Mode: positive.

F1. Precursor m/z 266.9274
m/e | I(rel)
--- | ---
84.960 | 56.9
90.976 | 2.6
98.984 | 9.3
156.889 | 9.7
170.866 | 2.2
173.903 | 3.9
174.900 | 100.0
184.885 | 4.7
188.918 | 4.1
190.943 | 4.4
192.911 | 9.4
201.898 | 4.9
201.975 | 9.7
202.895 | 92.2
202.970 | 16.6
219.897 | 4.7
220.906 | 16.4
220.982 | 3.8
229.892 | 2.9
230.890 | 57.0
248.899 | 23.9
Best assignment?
Reads as inorganic or metal-containing ion. Confidence 0.80. It comes off at 1.0 min.

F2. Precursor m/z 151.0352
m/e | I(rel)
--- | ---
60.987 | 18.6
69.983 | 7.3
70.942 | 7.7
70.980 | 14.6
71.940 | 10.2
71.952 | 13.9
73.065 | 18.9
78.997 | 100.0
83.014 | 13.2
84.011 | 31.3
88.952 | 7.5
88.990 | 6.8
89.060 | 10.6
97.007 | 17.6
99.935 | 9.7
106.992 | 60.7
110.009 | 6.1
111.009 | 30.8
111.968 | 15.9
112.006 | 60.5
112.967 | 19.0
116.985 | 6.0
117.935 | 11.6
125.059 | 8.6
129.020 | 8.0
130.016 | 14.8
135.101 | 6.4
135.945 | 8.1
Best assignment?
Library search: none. No confident formula. By mass alone: 83.014 C4H3O2+. It comes off at 1.0 min.

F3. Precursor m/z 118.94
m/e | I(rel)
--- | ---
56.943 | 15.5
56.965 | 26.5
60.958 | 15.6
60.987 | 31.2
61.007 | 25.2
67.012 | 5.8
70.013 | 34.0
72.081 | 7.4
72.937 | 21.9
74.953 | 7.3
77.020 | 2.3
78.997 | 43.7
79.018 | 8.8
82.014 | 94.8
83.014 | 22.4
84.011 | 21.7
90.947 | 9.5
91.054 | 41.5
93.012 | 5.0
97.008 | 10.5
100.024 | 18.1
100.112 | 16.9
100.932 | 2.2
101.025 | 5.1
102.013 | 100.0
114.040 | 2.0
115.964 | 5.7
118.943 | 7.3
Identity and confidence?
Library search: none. No confident formula. It comes off at 1.0 min.

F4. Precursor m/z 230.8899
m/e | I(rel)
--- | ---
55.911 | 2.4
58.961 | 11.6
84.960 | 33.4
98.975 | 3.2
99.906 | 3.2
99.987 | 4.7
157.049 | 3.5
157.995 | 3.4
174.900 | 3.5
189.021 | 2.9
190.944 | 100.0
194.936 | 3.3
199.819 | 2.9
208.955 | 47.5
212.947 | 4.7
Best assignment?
Reads as inorganic or metal-containing ion. Confidence 0.80. It comes off at 1.1 min.

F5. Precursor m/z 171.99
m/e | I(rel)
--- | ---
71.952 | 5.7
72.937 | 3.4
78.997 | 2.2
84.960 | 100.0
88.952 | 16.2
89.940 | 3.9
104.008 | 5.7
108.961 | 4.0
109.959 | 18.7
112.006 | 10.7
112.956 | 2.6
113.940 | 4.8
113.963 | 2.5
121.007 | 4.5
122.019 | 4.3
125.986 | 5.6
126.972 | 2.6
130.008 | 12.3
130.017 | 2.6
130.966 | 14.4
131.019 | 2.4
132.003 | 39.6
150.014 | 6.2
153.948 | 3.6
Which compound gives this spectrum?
Reads as inorganic or metal-containing ion. Confidence 0.80. It comes off at 1.1 min.

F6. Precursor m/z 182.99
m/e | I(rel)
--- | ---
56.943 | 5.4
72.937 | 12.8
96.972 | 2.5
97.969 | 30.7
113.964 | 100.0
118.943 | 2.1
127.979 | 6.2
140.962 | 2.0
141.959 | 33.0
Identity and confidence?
Reads as inorganic or metal-containing ion. Confidence 0.80. It comes off at 1.1 min.

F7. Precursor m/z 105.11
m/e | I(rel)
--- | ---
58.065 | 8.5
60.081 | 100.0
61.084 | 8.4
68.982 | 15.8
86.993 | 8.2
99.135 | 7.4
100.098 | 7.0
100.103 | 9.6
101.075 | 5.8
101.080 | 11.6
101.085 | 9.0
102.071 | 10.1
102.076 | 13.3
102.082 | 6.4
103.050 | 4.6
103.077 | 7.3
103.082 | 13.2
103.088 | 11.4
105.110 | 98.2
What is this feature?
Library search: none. No confident formula. It comes off at 1.1 min.

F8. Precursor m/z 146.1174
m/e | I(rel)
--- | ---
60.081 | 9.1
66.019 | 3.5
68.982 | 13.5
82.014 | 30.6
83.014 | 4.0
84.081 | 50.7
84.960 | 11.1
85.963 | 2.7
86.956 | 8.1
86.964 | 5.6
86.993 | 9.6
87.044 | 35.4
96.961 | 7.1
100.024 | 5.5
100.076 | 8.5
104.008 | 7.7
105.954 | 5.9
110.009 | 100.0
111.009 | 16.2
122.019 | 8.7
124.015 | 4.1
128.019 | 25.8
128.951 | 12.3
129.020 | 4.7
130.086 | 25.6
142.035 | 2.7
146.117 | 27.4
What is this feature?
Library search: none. No confident formula. By mass alone: 87.044 C4H7O2+, 84.081 C5H10N+, 60.081 C3H10N+. Possible markers: 84.081 (lysine or pipecolate immonium). It comes off at 1.1 min.

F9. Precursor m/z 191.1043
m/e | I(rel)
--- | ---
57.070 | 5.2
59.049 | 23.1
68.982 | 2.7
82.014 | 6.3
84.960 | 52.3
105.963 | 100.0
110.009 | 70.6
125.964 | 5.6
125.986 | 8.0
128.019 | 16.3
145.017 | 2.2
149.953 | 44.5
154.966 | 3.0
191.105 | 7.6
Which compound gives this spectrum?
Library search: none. No confident formula. By mass alone: 59.049 C3H7O+, 57.070 C4H9+. It comes off at 1.1 min.

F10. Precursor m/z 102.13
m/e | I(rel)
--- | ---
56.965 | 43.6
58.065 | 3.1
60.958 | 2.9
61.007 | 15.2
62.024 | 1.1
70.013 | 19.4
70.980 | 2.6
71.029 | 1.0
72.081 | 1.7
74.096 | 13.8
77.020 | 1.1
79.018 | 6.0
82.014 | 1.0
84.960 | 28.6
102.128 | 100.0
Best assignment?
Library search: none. No confident formula. It comes off at 1.1 min.

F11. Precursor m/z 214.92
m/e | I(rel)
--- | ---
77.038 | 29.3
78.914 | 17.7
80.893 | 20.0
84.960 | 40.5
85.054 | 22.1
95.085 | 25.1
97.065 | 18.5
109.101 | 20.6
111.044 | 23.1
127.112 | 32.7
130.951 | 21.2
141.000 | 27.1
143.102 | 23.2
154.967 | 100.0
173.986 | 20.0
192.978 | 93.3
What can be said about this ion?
Reads as inorganic or metal-containing ion. This scan alone may not settle the call. Confidence 0.60. It comes off at 1.1 min.

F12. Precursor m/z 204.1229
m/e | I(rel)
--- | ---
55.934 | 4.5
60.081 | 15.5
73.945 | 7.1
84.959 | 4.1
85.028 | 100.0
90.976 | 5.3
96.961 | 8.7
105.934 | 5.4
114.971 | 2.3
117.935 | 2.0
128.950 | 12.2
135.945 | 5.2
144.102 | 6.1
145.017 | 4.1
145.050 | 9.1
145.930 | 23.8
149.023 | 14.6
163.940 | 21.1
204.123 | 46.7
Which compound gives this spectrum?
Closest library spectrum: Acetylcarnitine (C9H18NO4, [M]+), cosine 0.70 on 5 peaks; too weak to name it. No confident formula. By mass alone: 60.081 C3H10N+. It comes off at 1.1 min.

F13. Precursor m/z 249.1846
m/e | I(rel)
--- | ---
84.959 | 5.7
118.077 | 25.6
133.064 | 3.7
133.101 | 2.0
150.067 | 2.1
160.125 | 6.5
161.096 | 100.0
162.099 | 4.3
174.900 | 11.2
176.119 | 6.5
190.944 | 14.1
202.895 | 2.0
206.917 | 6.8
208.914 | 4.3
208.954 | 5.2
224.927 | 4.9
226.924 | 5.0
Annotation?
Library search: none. No confident formula. It comes off at 1.2 min.

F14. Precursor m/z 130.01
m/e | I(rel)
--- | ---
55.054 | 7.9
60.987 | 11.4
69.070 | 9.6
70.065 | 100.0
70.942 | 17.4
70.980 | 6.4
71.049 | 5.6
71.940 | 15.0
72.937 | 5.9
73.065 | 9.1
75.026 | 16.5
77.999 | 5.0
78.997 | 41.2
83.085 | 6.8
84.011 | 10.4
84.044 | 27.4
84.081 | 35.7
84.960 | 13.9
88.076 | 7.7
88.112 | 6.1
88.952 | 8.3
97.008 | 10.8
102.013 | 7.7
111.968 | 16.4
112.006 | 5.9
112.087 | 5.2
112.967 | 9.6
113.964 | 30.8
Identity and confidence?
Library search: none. No confident formula. It comes off at 1.2 min.

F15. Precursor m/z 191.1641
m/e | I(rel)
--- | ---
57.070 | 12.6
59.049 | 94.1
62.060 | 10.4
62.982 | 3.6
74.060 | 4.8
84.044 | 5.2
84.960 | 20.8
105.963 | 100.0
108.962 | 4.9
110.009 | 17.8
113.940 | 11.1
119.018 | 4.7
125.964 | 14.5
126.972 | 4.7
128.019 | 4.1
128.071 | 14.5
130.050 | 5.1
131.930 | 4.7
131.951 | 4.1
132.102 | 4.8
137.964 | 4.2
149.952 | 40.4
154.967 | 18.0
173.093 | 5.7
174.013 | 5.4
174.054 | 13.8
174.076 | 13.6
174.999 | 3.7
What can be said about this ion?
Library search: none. No confident formula. By mass alone: 59.049 C3H7O+, 57.070 C4H9+. It comes off at 1.2 min.

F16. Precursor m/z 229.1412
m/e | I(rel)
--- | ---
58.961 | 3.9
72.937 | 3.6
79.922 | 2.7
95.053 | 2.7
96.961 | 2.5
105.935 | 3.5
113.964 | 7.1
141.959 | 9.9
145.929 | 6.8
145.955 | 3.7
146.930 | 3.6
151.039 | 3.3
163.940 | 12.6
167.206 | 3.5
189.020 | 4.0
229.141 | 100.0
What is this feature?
Reads as inorganic or metal-containing ion. This scan alone may not settle the call. Confidence 0.78. It comes off at 1.2 min.

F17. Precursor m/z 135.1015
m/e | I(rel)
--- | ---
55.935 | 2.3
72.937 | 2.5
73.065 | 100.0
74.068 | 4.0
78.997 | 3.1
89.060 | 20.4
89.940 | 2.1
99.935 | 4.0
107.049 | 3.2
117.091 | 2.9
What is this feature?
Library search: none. No confident formula. By mass alone: 89.060 C4H9O2+. Possible markers: 89.060 (polyethylene glycol unit). It comes off at 1.2 min.

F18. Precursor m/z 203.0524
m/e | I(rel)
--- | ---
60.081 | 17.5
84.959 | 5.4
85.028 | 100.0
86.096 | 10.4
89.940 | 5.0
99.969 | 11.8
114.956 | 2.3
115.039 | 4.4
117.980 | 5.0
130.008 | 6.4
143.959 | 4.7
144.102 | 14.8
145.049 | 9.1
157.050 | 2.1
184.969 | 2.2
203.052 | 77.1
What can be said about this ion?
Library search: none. No confident formula. It comes off at 1.2 min.

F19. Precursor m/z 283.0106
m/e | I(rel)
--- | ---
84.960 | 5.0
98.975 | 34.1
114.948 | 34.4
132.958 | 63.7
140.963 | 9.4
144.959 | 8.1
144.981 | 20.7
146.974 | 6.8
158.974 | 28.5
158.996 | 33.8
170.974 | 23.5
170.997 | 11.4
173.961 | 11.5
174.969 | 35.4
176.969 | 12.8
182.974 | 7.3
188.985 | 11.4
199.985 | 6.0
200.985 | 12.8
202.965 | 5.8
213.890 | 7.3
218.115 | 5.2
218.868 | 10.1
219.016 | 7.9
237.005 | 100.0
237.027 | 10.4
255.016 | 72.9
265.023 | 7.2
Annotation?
Reads as inorganic or metal-containing ion. Confidence 0.80. It comes off at 1.3 min.

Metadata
The study covers: Bacteria, Fungi
Instrument: Q Exactive Plus
Study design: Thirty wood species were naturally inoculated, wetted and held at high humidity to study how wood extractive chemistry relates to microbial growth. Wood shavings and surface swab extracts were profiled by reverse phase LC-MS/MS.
Sample metadata: material: surface swab extract (ethanol) of wetted wood coupon; extract: ethanol swab extract; method: reverse phase LC-MS/MS, Q Exactive Plus
Study: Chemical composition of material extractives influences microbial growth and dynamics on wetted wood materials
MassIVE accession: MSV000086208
